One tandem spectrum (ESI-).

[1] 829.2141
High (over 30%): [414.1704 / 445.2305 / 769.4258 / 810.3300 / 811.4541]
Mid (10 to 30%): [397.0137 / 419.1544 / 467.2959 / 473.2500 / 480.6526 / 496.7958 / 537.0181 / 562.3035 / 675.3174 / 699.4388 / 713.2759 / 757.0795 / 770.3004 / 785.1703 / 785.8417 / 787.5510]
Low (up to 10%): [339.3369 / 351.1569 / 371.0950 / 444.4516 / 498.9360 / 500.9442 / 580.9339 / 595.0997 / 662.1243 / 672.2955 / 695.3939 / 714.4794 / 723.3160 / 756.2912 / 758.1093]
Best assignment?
Tentative composition C34H41N2O22-. This ion alone may not settle the call. Some main peaks are unassigned, so the spectrum may be mixed. RT = 33.8 min Energy setting: 35.

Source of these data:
Listed for the study as a whole: Petroselinum crispum, blank sample
Acquired on: LTQ-FT (Thermo Fisher Scientific)
Run details: treatment: cultivation shelf grown, 34S labeled; cultivar: Paramount; organism: Petroselinum crispum; tissue: root
Study: LC-MS analysis of parsley
Repository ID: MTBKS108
